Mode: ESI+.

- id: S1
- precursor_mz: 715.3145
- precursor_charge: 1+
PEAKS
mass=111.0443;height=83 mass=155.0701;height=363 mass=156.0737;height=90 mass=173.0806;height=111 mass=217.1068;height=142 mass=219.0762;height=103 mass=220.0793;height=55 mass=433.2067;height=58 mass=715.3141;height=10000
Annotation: Likely formula C32H52O16 ([M+Na]+, ion C32H52NaO16+). Class: Carboxylic acids and derivatives. This ion alone may not settle the call. Observed at 299 s.
Peaks: 715.3141 C32H52NaO16+ (precursor) | 173.0806 C8H13O4+ | 111.0443 C6H7O2+

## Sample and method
Source: Homo sapiens
Acquired on: Q Exactive
Study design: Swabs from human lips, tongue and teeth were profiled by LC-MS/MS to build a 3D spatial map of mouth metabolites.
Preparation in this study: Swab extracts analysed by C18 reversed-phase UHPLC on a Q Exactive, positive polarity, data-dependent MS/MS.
Method: C18 RP-UHPLC, Q Exactive, positive mode
Material: mouth swab
Project: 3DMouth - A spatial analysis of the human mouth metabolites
